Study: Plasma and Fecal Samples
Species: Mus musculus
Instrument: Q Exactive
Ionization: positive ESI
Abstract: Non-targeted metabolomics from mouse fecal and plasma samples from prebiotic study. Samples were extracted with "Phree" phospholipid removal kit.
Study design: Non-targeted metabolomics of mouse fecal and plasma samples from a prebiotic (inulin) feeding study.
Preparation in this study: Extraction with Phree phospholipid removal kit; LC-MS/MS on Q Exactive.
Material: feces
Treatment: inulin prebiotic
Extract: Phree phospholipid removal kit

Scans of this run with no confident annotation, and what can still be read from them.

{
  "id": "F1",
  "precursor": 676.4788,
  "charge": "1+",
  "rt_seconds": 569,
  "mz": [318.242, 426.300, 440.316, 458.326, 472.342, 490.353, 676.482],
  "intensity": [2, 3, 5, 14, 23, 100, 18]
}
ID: Formula candidates: C39H66NO8+, score 0.88. If right, neutral C39H65NO8, [M+H]+. If C39H66NO8+: main product ions: 490.353 C29H48NO5+, 472.342 C29H46NO4+, 458.326 C28H44NO4+, 440.316 C28H42NO3+. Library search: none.

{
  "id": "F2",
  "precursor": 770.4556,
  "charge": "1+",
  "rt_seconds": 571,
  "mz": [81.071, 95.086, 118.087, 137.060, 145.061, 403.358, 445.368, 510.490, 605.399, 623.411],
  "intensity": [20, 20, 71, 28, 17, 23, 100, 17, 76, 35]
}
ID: Fragments with one fitting formula: 145.061 C5H9N2O3+, 118.087 C5H12NO2+, 95.086 C7H11+, 81.071 C6H9+. No confident formula. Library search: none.

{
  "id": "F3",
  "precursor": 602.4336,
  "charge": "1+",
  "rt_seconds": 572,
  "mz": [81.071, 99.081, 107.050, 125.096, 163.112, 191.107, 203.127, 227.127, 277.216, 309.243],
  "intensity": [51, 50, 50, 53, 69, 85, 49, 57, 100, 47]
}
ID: Fragments with one fitting formula: 163.112 C11H15O+, 125.096 C8H13O+, 107.050 C7H7O+, 99.081 C6H11O+, 81.071 C6H9+. Formula candidates: C36H61NO4P+, score 0.22. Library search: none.

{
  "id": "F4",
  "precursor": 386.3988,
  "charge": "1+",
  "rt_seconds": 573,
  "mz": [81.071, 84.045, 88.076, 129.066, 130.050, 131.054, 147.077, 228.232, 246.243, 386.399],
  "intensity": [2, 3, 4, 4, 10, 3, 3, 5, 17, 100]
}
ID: Tentative composition C24H52NO2+. Confidence 0.53.
Ranked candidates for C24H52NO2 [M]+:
- didecyl-bis(2-hydroxyethyl)azanium, CCCCCCCCCC[N+](CCO)(CCO)CCCCCCCCCC: 0.49
- none of these: 0.51
Fragment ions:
- 81.071 C6H9+
- 88.076 C4H10NO+
- 228.232 C14H30NO+
- 246.243 C14H32NO2+
- 386.399 C24H52NO2+ (precursor)

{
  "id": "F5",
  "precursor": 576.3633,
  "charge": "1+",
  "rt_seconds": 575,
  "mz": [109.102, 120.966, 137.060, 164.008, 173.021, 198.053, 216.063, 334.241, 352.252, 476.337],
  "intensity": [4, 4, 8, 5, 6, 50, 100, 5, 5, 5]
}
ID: Formula candidates: C27H56NNaO8P+, score 0.25. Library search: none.

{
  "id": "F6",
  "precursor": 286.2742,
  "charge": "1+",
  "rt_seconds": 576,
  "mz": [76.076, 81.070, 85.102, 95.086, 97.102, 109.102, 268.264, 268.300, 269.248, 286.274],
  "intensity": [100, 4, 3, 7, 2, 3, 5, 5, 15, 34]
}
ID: [M+H]+ of C17H35NO2; a weak lead is N-(2-hydroxypropyl)tetradecanamide, CCCCCCCCCCCCCC(=O)NCC(C)O or something close to it. Likely class: Fatty Acyls. Confidence 0.63.
Ranked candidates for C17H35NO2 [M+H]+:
- N-(2-hydroxypropyl)tetradecanamide, CCCCCCCCCCCCCC(=O)NCC(C)O: 0.63
- none of these: 0.37
Fragment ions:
- 76.076 C3H10NO+
- 81.070 C6H9+
- 95.086 C7H11+
- 268.264 C17H34NO+ loss of H2O
- 269.248 C17H33O2+ loss of NH3
- 286.274 C17H36NO2+ (precursor)

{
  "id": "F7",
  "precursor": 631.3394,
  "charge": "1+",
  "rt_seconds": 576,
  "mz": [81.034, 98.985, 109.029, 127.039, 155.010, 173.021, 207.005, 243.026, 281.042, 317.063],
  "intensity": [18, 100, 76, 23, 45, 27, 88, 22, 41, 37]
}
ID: Fragments with one fitting formula: 127.039 C6H7O3+, 109.029 C6H5O2+, 81.034 C5H5O+. Formula candidates: C32H52N2NaO7S+, score 0.11. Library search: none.

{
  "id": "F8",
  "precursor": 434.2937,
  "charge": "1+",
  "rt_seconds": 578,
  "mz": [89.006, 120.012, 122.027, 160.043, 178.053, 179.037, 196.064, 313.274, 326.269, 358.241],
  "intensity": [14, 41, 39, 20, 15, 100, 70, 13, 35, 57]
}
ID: [M+H]+ of C22H43NO5S; a weak lead is CCCCCCCCCCCCCCCC(=O)NC(CSCC(O)CO)C(=O)O or something close to it. Likely class: Carboxylic acids and derivatives. Confidence 0.51.
Ranked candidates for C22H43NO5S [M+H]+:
- CCCCCCCCCCCCCCCC(=O)NC(CSCC(O)CO)C(=O)O: 0.51
- CCCCCCCCCCCCCCCC(=O)NC(CSC(CO)CO)C(=O)O: 0.09
- none of these: 0.40
Fragment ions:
- 89.006 C3H5OS+
- 120.012 C3H6NO2S+
- 122.027 C3H8NO2S+
- 160.043 C6H10NO2S+
- 178.053 C6H12NO3S+
- 179.037 C6H11O4S+
- 196.064 C6H14NO4S+
- 313.274 C19H37O3+
- 326.269 C19H36NO3+
- 358.241 C19H36NO3S+ loss of C3H8O2

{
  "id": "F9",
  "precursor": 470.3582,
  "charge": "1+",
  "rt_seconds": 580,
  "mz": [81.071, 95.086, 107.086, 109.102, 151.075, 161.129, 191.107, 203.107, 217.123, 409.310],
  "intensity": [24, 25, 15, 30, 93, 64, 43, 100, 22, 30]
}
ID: Fragments with one fitting formula: 161.129 C7H17N2O2+, 109.102 C8H13+, 107.086 C8H11+, 95.086 C7H11+, 81.071 C6H9+. Formula candidates: C25H48N3O5+, score 0.36. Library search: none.

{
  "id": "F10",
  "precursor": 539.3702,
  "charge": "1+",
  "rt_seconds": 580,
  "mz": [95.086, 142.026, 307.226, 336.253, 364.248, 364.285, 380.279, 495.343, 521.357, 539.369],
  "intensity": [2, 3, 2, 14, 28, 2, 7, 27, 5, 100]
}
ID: Formula candidates: C29H51N2O7+, score 0.74. If right, neutral C29H50N2O7, [M+H]+. If C29H51N2O7+: fragments: 521.357 C29H49N2O6+, 495.343 C27H47N2O6+, 380.279 C22H38NO4+, 364.285 C22H38NO3+, 364.248 C21H34NO4+, 336.253 C20H34NO3+, 307.226 C19H31O3+, 95.086 C7H11+. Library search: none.

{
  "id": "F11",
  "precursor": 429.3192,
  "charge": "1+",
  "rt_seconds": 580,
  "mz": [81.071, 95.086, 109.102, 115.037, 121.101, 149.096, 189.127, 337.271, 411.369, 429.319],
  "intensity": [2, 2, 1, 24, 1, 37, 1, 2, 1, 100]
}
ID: Likely formula C22H46O6 ([M+Na]+, ion C22H46NaO6+). Confidence 0.74.
Fragment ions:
- 81.071 C6H9+
- 95.086 C7H11+
- 115.037 C3H8NaO3+
- 149.096 C10H13O+
- 337.271 C19H38NaO3+ loss of C3H8O3
- 429.319 C22H46NaO6+ (precursor)

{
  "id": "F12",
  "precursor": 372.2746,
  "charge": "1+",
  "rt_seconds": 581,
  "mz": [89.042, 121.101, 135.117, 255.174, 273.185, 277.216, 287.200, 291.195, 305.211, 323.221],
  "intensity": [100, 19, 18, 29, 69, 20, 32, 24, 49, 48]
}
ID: Likely formula C20H34O5 ([M+NH4]+, ion C20H38NO5+). Confidence 0.98.
Fragment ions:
- 121.101 C9H13+
- 135.117 C10H15+
- 255.174 C18H23O+
- 273.185 C18H25O2+ loss of C2H13NO3
- 277.216 C18H29O2+ loss of C2H9NO3
- 287.200 C19H27O2+ loss of CH11NO3
- 291.195 C18H27O3+ loss of C2H11NO2
- 305.211 C19H29O3+ loss of CH9NO2
- 323.221 C19H31O4+ loss of CH7NO

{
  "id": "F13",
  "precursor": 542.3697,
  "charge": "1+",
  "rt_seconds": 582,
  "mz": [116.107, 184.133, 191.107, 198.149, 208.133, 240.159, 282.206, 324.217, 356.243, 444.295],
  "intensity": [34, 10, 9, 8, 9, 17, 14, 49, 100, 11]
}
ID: Fragments with one fitting formula: 116.107 C6H14NO+. Formula candidates: C29H52NO8+, score 0.49. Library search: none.

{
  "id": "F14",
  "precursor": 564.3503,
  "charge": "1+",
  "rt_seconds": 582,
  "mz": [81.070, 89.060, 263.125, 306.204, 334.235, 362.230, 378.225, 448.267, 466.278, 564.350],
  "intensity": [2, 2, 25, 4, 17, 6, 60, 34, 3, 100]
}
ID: Formula candidates: C29H51NNaO8+, score 0.27. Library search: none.

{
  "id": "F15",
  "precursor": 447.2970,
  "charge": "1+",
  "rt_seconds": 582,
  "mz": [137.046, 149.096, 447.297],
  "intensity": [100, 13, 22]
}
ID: Fragments with one fitting formula: 149.096 C10H13O+, 137.046 C5H5N4O+. Formula candidates: C24H39N4O4+, score 0.35. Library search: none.

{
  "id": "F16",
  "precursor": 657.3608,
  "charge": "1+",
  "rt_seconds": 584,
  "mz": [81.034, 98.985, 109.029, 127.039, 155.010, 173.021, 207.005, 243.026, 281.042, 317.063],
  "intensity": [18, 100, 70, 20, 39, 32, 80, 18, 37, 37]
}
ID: Fragments with one fitting formula: 127.039 C6H7O3+, 109.029 C6H5O2+, 81.034 C5H5O+. Formula candidates: C35H54NaO10+, score 0.29. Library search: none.

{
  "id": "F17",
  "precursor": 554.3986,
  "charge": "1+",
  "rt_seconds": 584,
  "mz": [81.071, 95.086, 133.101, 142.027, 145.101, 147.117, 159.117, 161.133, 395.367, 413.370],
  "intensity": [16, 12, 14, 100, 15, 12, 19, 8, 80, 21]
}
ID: Fragments with one fitting formula: 161.133 C12H17+, 159.117 C12H15+, 147.117 C11H15+, 145.101 C11H13+, 133.101 C10H13+, 95.086 C7H11+, 81.071 C6H9+. No confident formula. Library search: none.

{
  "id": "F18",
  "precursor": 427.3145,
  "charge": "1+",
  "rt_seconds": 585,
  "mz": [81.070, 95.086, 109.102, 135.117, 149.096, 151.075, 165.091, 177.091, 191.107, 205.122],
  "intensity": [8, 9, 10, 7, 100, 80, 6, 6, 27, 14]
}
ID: Fragments with one fitting formula: 149.096 C10H13O+, 135.117 C10H15+, 109.102 C8H13+, 95.086 C7H11+, 81.070 C6H9+. No confident formula. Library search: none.

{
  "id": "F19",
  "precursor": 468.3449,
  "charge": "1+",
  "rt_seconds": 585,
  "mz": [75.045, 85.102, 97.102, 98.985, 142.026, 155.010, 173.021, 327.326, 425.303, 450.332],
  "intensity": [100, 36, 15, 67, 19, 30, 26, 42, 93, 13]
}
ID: Tentatively the lipid LPE O-18:0 (C23H50NO6P, [M+H]+). Confidence 0.68.
Fragment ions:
- 75.045 C3H7O2+
- 85.102 C6H13+
- 97.102 C7H13+
- 98.985 H4O4P+
- 142.026 C2H9NO4P+
- 155.010 C3H8O5P+
- 173.021 C3H10O6P+
- 327.326 C21H43O2+
- 425.303 C21H46O6P+ loss of C2H5N

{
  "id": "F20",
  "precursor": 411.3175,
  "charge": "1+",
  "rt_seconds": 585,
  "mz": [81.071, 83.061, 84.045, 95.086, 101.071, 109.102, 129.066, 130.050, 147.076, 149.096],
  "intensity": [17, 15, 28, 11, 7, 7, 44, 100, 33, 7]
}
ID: Fragments with one fitting formula: 149.096 C10H13O+, 147.076 C5H11N2O3+, 130.050 C5H8NO3+, 129.066 C5H9N2O2+, 109.102 C8H13+, 101.071 C4H9N2O+, 95.086 C7H11+, 84.045 C4H6NO+, 83.061 C4H7N2+, 81.071 C6H9+. Often a marker: 84.045 (glutamate or glutamine fragment); isomers are possible. No confident formula. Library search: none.

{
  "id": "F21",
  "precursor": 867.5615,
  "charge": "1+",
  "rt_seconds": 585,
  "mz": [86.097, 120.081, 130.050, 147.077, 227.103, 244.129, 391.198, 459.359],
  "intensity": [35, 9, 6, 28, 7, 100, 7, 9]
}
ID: Fragments with one fitting formula: 147.077 C5H11N2O3+, 130.050 C5H8NO3+, 120.081 C8H10N+, 86.097 C5H12N+. Often a marker: 86.097 (leucine or isoleucine immonium); isomers are possible. No confident formula. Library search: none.

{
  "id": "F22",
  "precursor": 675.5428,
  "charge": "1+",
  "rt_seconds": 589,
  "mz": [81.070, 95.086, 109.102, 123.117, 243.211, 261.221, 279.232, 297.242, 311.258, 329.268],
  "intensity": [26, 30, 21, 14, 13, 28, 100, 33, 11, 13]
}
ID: Fragments with one fitting formula: 123.117 C9H15+, 109.102 C8H13+, 95.086 C7H11+, 81.070 C6H9+. Formula candidates: C38H75O9+, score 0.27; C37H76N2O6P+, score 0.23. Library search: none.

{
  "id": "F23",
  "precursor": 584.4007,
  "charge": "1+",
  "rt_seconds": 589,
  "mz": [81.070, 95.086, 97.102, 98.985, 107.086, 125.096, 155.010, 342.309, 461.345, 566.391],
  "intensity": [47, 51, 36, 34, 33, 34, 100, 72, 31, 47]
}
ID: Mass differences fit H2O to 566.391. Fragments with one fitting formula: 125.096 C8H13O+, 107.086 C8H11+, 97.102 C7H13+, 95.086 C7H11+, 81.070 C6H9+. No confident formula. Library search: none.

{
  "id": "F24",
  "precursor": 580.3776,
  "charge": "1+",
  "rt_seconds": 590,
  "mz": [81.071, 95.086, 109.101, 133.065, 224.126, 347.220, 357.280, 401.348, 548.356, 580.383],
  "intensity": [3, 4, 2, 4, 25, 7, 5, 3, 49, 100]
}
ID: Fragments with one fitting formula: 95.086 C7H11+, 81.071 C6H9+. No confident formula. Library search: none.

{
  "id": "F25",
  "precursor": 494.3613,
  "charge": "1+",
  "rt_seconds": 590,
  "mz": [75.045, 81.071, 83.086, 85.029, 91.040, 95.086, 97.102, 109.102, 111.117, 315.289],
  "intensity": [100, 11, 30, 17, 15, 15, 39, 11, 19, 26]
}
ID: Tentative composition C25H53NO6P+. Likely class: Glycerophospholipids. A better scan would help confirm this. Confidence 0.86.
Fragment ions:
- 75.045 C3H7O2+
- 81.071 C6H9+
- 83.086 C6H11+
- 85.029 C4H5O2+
- 91.040 C3H7O3+
- 95.086 C7H11+
- 97.102 C7H13+
- 109.102 C8H13+
- 111.117 C8H15+
- 315.289 C19H39O3+

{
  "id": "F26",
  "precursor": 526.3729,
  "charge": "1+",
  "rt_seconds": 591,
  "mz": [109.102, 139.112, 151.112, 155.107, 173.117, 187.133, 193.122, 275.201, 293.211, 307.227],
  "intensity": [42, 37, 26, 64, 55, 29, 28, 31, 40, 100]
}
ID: Tentative composition C29H52NO7+. A better scan would help confirm this. Confidence 0.74.
Fragment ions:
- 109.102 C8H13+
- 139.112 C9H15O+
- 151.112 C10H15O+
- 155.107 C9H15O2+
- 173.117 C9H17O3+
- 187.133 C10H19O3+
- 193.122 C12H17O2+
- 275.201 C18H27O2+
- 293.211 C18H29O3+
- 307.227 C19H31O3+

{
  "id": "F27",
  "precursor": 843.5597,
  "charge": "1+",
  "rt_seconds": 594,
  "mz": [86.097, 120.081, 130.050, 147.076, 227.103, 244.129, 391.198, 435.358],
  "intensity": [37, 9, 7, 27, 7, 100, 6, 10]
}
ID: Tentative composition C45H75N6O9+. Likely class: Polypeptides. Confidence 0.79.
Fragment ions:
- 86.097 C5H12N+
- 120.081 C8H10N+
- 130.050 C5H8NO3+
- 147.076 C5H11N2O3+
- 227.103 C10H15N2O4+
- 244.129 C10H18N3O4+
- 435.358 C26H47N2O3+

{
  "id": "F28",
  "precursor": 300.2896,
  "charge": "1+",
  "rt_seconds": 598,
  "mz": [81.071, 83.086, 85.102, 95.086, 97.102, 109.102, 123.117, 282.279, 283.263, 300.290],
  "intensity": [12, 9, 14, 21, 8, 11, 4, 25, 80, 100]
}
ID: [M+H]+ of C18H37NO2; probably Palmitoylethanolamide, CCCCCCCCCCCCCCCC(=O)NCCO or a near isomer. Likely class: Organonitrogen compounds. Confidence 0.76.
Ranked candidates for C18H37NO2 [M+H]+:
- Palmitoylethanolamide, CCCCCCCCCCCCCCCC(=O)NCCO: 0.76
- 2-aminoethyl hexadecanoate, CCCCCCCCCCCCCCCC(=O)OCCN: 0.04
- none of these: 0.20
Fragment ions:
- 81.071 C6H9+
- 83.086 C6H11+
- 85.102 C6H13+
- 95.086 C7H11+
- 97.102 C7H13+
- 109.102 C8H13+
- 123.117 C9H15+
- 282.279 C18H36NO+ loss of H2O
- 283.263 C18H35O2+ loss of NH3
- 300.290 C18H38NO2+ (precursor)

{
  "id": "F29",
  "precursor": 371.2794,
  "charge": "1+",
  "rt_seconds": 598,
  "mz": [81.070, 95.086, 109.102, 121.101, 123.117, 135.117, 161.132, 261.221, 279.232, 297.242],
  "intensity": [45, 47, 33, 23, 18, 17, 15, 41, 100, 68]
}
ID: Tentatively the lipid MG 18:2;O (C21H38O5, [M+H]+). Confidence 0.57.
Fragment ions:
- 81.070 C6H9+
- 95.086 C7H11+
- 109.102 C8H13+
- 121.101 C9H13+
- 123.117 C9H15+
- 135.117 C10H15+
- 161.132 C12H17+
- 261.221 C18H29O+
- 279.232 C18H31O2+ loss of C3H8O3
- 297.242 C18H33O3+ loss of C3H6O2

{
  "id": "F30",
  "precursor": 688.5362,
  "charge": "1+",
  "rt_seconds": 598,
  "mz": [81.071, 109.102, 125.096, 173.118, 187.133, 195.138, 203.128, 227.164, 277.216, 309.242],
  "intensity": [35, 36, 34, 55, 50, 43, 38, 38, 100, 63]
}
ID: Formula candidates: C38H74NO9+, score 0.80. If right, neutral C38H73NO9, [M+H]+. If C38H74NO9+: main product ions: 309.242 C19H33O3+, 277.216 C18H29O2+, 227.164 C13H23O3+, 203.128 C10H19O4+, 195.138 C12H19O2+, 187.133 C10H19O3+, 173.118 C9H17O3+, 125.096 C8H13O+, 109.102 C8H13+, 81.071 C6H9+. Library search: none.

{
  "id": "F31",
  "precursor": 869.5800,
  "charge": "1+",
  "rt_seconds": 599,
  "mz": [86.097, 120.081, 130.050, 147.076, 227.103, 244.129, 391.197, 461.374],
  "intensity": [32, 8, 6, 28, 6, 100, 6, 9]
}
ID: Likely formula C47H76N6O9 ([M+H]+, ion C47H77N6O9+). Confidence 0.72.
Fragment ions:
- 86.097 C5H12N+
- 120.081 C8H10N+
- 130.050 C5H8NO3+
- 147.076 C5H11N2O3+
- 227.103 C10H15N2O4+
- 244.129 C10H18N3O4+
- 461.374 C28H49N2O3+

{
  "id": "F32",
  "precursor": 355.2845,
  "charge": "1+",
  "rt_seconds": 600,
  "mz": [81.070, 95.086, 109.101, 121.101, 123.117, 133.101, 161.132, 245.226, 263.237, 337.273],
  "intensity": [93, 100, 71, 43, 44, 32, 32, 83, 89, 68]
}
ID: Likely formula C21H38O4 ([M+H]+, ion C21H39O4+). Confidence 0.96.
Fragment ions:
- 81.070 C6H9+
- 95.086 C7H11+
- 109.101 C8H13+
- 121.101 C9H13+
- 123.117 C9H15+
- 133.101 C10H13+
- 161.132 C12H17+
- 245.226 C18H29+
- 263.237 C18H31O+ loss of C3H8O3
- 337.273 C21H37O3+ loss of H2O

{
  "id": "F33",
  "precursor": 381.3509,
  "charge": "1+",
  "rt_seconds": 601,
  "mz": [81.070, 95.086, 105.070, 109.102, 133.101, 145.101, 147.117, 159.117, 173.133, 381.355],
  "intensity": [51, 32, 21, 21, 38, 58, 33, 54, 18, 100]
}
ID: Formula candidates: C28H45+, score 0.86. If C28H45+: main product ions: 173.133 C13H17+, 159.117 C12H15+, 147.117 C11H15+, 145.101 C11H13+, 133.101 C10H13+, 109.102 C8H13+, 105.070 C8H9+, 95.086 C7H11+, 81.070 C6H9+. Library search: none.

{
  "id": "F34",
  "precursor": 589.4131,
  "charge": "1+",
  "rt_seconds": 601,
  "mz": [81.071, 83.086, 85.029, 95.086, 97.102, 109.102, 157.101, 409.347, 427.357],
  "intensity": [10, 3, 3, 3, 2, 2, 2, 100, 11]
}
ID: Formula candidates: C32H61O7S+, score 0.81. If right, neutral C32H60O7S, [M+H]+. If C32H61O7S+: peaks explained: 427.357 C29H47O2+, 409.347 C29H45O+, 81.071 C6H9+. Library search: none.
